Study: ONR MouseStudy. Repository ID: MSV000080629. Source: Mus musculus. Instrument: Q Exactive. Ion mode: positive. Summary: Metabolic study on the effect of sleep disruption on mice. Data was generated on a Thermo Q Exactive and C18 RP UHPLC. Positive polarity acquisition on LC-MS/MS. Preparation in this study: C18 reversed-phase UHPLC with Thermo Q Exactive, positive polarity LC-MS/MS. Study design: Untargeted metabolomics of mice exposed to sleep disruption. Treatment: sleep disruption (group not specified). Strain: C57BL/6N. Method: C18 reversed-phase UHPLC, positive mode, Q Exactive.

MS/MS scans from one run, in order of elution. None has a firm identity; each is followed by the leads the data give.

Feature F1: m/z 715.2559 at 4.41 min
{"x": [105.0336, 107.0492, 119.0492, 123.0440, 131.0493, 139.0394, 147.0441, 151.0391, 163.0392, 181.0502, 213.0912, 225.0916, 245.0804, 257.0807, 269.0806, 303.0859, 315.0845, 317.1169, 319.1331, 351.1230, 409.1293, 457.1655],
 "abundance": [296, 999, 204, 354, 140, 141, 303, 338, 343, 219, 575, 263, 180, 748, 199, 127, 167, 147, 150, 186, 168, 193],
 "assignment": ["C7H5O+", "C7H7O+", "C8H7O+", "C7H7O2+", "C9H7O+", "C7H7O3+", "", "C8H7O3+", "C9H7O3+", "C9H9O4+", "C14H13O2+", "C15H13O2+", "C14H13O4+", "C15H13O4+", "C16H13O4+", "C16H15O6+", "C17H15O6+", "C21H17O3+", "C21H19O3+", "C21H19O5+", "C23H21O7+", "C28H25O6+"]}
Assignment: Ion formula probably C43H39O10+.

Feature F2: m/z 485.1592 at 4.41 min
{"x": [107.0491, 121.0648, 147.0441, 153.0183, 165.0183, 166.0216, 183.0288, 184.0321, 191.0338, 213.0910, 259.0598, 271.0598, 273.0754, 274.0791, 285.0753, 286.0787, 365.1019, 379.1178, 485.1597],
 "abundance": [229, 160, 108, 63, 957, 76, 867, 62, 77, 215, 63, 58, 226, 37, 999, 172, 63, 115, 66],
 "assignment": ["C7H7O+", "C8H9O+", "", "C7H5O4+", "C8H5O4+", "", "C8H7O5+", "", "C10H7O4+", "C14H13O2+", "C14H11O5+", "C15H11O5+", "C15H13O5+", "", "C16H13O5+", "", "C21H17O6+", "C22H19O6+", "C29H25O7+ (precursor)"]}
Assignment: Ion formula probably C29H25O7+.

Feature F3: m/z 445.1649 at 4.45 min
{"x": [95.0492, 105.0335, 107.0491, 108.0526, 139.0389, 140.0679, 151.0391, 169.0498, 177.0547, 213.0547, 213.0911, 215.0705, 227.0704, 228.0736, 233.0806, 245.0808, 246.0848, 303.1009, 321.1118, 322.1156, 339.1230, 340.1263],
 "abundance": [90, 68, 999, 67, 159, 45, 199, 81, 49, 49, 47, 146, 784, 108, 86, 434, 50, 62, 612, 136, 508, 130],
 "assignment": ["C6H7O+", "C7H5O+", "C7H7O+", "", "C7H7O3+", "", "C8H7O3+", "C8H9O4+", "C10H9O3+", "C13H9O3+", "C14H13O2+", "C13H11O3+", "C14H11O3+", "", "C13H13O4+", "C14H13O4+", "", "C20H15O3+", "C20H17O4+", "", "C20H19O5+", ""]}
Assignment: Ion formula probably C27H25O6+.

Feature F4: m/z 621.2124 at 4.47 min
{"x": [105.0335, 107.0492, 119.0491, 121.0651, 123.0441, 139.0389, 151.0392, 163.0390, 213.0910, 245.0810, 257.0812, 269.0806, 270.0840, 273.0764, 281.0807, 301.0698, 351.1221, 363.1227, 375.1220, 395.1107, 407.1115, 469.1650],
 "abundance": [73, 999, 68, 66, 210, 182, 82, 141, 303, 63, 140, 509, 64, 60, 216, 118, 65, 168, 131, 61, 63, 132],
 "assignment": ["C7H5O+", "C7H7O+", "C8H7O+", "C8H9O+", "C7H7O2+", "C7H7O3+", "C8H7O3+", "C9H7O3+", "C14H13O2+", "C14H13O4+", "C15H13O4+", "C16H13O4+", "", "C15H13O5+", "C17H13O4+", "", "C19H20NaO5+", "C20H20NaO5+", "", "C20H20NaO7+", "", ""]}
Assignment: Ion formula probably C28H38NaO14+. The call may need more than this one scan.

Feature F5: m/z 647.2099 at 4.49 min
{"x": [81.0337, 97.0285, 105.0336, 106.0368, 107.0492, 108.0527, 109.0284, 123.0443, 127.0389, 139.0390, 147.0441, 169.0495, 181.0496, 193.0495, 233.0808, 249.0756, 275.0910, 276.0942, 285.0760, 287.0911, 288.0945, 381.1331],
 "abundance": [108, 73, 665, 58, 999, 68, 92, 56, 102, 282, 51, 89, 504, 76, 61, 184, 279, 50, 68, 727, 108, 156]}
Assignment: Formula candidates: C35H35O12+, score 0.25.

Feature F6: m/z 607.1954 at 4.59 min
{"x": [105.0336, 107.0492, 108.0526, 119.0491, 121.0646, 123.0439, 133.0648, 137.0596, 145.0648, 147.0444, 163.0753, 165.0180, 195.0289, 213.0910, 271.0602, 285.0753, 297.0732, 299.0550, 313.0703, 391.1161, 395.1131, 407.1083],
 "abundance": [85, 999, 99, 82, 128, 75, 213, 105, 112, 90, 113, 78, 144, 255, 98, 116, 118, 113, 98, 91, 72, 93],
 "assignment": ["C7H5O+", "C7H7O+", "", "C8H7O+", "C8H9O+", "C7H7O2+", "C9H9O+", "C8H9O2+", "C10H9O+", "", "C10H11O2+", "C8H5O4+", "C9H7O5+", "C14H13O2+", "C15H11O5+", "C16H13O5+", "", "C16H11O6+", "C17H13O6+", "C23H19O6+", "C22H19O7+", ""]}
Assignment: Ion C36H31O9+, likely [M+H]+ of C36H30O9; structure open. A better scan would help confirm this.

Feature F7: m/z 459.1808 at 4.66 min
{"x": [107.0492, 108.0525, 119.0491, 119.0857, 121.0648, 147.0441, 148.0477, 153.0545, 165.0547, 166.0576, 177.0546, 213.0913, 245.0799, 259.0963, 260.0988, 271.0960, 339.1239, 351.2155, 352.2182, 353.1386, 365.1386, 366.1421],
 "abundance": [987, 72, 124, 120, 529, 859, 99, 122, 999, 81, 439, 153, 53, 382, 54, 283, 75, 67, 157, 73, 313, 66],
 "assignment": ["C7H7O+", "", "C8H7O+", "C9H11+", "C8H9O+", "", "", "C8H9O3+", "C9H9O3+", "", "C10H9O3+", "C14H13O2+", "C14H13O4+", "C15H15O4+", "", "C16H15O4+", "C20H19O5+", "", "", "C21H21O5+", "C22H21O5+ (C6H6O lost)", ""]}
Assignment: Ion formula probably C28H27O6+.

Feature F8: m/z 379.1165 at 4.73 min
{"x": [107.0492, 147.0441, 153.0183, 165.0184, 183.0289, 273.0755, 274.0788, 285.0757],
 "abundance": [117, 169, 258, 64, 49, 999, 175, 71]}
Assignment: Formula candidates: C14H23N2O8S+, score 0.24.

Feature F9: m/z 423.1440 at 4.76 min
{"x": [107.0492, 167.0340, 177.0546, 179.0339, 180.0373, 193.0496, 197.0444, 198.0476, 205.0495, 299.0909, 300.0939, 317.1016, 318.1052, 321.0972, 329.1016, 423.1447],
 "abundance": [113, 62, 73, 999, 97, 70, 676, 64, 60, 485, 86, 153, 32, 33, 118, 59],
 "assignment": ["C7H7O+", "C8H7O4+", "C10H9O3+", "C9H7O4+", "", "C10H9O4+", "C9H9O5+", "", "C11H9O4+", "C17H15O5+", "", "C17H17O6+", "", "", "C18H17O6+ (C6H6O lost)", "C24H23O7+ (precursor)"]}
Assignment: Ion formula probably C24H23O7+.

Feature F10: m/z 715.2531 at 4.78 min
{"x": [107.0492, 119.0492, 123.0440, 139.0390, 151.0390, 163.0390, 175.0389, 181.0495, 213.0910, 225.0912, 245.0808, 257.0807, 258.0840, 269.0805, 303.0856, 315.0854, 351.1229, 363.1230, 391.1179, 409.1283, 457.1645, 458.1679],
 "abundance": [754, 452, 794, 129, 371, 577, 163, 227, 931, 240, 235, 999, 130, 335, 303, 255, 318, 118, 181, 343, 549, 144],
 "assignment": ["C7H7O+", "C8H7O+", "C7H7O2+", "C7H7O3+", "C8H7O3+", "C9H7O3+", "C10H7O3+", "C9H9O4+", "C14H13O2+", "C15H13O2+", "C14H13O4+", "C15H13O4+", "", "C16H13O4+", "C16H15O6+", "C17H15O6+", "C21H19O5+", "C22H19O5+", "C23H19O6+", "C23H21O7+", "C28H25O6+", ""]}
Assignment: Ion formula probably C43H39O10+.

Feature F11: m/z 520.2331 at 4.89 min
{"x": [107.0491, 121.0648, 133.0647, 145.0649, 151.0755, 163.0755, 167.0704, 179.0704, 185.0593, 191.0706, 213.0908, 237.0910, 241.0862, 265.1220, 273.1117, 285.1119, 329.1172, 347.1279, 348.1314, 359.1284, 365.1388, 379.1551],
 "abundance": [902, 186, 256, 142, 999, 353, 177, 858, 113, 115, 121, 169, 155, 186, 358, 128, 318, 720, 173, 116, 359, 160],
 "assignment": ["C7H7O+", "C8H9O+", "C9H9O+", "C10H9O+", "C9H11O2+", "C10H11O2+", "C9H11O3+", "C10H11O3+", "C12H9O2+", "C11H11O3+", "C14H13O2+", "C16H13O2+", "C15H13O3+", "C18H17O2+", "C16H17O4+", "C17H17O4+", "C22H17O3+", "C22H19O4+", "", "C23H19O4+", "C22H21O5+", "C23H23O5+"]}
Assignment: Ion formula probably C30H34NO7+.

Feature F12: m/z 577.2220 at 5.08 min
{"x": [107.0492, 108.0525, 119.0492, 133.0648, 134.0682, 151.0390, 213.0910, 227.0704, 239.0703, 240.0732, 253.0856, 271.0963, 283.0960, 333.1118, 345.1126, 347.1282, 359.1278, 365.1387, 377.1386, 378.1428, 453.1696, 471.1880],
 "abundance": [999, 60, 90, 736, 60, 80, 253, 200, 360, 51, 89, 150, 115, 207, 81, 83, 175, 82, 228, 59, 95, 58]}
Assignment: Formula candidates: C36H33O7+, score 0.75. Top candidate: [M+H]+ of C36H32O7. If C36H33O7+: main product ions: 453.1696 C29H25O5+, 377.1386 C23H21O5+, 365.1387 C22H21O5+, 359.1278 C23H19O4+, 347.1282 C22H19O4+, 345.1126 C22H17O4+, 333.1118 C21H17O4+, 283.0960 C17H15O4+, 271.0963 C16H15O4+, 253.0856 C16H13O3+, 239.0703 C15H11O3+, 227.0704 C14H11O3+, 213.0910 C14H13O2+, 151.0390 C8H7O3+, 133.0648 C9H9O+, 119.0492 C8H7O+, 107.0492 C7H7O+.

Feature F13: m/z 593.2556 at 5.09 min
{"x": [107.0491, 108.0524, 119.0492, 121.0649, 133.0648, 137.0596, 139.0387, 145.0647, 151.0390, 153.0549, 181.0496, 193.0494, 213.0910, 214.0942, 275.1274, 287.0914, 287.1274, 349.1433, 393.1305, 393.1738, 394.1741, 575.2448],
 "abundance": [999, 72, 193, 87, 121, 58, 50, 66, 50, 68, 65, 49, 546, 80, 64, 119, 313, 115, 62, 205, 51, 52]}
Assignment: Formula candidates: C25H41N2O14+, score 0.27.

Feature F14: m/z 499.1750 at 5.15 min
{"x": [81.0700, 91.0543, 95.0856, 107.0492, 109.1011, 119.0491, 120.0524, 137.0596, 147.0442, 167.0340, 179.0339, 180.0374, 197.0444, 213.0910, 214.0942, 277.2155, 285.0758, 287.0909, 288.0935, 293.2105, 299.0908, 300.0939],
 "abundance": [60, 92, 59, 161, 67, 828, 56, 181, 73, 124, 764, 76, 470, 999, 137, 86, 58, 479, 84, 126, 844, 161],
 "assignment": ["C6H9+", "C7H7+", "C7H11+", "C7H7O+", "C8H13+", "C8H7O+", "", "C8H9O2+", "", "C8H7O4+", "C9H7O4+", "", "C9H9O5+", "C14H13O2+", "", "", "C16H13O5+", "C16H15O5+", "", "", "C17H15O5+", ""]}
Assignment: Ion C30H27O7+, likely [M+H]+ of C30H26O7; structure open. A better scan would help confirm this.
